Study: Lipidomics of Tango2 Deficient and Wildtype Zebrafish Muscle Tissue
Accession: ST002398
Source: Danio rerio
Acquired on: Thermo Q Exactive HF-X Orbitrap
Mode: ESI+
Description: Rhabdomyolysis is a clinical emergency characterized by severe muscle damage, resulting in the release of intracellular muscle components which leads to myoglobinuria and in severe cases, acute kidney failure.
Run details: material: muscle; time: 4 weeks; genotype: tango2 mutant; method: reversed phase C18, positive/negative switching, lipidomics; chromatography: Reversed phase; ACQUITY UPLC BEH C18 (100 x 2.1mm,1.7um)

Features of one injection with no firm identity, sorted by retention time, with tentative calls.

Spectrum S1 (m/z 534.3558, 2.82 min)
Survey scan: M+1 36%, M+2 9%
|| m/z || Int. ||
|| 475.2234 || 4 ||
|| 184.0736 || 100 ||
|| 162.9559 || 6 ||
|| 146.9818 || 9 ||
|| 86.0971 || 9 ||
Tentatively the lipid LPC 19:2 (C27H52NO7P, [M+H]+). Confidence 0.82.
Peaks:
  184.0736 C5H15NO4P+
  86.0971 C5H12N+

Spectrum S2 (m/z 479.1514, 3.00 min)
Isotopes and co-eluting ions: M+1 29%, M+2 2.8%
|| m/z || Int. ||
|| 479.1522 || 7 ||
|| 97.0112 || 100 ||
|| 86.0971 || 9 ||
Small ions: 86.0971 C5H12N+. Tentative formulas, best first: C26H24N4NaO2S+, score 0.09. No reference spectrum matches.

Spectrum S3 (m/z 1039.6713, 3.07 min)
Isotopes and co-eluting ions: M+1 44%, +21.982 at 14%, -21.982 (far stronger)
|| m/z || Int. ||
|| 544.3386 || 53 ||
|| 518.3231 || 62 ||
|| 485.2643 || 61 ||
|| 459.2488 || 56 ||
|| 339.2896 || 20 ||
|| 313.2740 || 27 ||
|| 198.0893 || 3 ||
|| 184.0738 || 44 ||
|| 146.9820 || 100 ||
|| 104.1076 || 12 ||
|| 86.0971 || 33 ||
Tentative composition C52H101N2O14P2+. This ion alone may not settle the call. Confidence 0.54.
Peaks:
  339.2896 C21H39O3+
  313.2740 C19H37O3+
  184.0738 C5H15NO4P+
  104.1076 C5H14NO+
  86.0971 C5H12N+

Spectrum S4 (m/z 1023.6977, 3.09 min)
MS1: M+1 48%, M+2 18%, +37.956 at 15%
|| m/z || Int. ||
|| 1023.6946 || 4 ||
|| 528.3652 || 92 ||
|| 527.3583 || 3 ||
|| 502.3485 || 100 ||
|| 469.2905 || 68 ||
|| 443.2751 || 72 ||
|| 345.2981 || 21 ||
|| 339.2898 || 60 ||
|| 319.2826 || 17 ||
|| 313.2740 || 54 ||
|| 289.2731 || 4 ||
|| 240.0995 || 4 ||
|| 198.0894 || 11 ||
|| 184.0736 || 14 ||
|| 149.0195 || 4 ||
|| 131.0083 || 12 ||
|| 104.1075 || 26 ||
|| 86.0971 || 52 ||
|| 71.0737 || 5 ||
Small ions: 104.1075 C5H14NO+, 86.0971 C5H12N+. Formula: undetermined. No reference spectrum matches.

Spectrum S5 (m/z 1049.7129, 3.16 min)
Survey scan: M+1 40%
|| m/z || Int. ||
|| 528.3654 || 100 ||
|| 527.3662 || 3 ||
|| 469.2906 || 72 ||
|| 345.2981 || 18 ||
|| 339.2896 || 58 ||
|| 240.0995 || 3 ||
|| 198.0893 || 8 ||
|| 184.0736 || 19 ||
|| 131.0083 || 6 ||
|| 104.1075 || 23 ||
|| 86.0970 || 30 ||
Small ions: 104.1075 C5H14NO+, 86.0970 C5H12N+. Formula: undetermined. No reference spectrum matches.

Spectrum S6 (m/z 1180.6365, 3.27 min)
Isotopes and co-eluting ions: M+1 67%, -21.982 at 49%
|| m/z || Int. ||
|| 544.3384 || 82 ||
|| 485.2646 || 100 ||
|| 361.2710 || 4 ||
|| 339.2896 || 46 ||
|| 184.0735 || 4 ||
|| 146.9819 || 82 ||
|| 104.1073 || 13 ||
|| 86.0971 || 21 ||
Small ions: 104.1073 C5H14NO+, 86.0971 C5H12N+. Formula: undetermined. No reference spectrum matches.

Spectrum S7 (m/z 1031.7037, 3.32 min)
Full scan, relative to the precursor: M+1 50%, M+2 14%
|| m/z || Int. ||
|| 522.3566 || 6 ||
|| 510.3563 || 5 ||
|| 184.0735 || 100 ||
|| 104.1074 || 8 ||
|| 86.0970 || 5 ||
Small ions: 104.1074 C5H14NO+, 86.0970 C5H12N+. Formula: undetermined. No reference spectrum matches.

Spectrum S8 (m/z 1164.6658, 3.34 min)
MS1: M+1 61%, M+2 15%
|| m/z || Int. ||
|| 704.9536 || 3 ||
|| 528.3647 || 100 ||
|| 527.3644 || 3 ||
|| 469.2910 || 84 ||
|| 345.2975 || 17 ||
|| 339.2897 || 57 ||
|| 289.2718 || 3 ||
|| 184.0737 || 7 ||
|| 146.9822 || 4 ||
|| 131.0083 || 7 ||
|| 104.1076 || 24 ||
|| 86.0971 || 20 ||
Small ions: 104.1076 C5H14NO+, 86.0971 C5H12N+. Formula: undetermined. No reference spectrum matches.
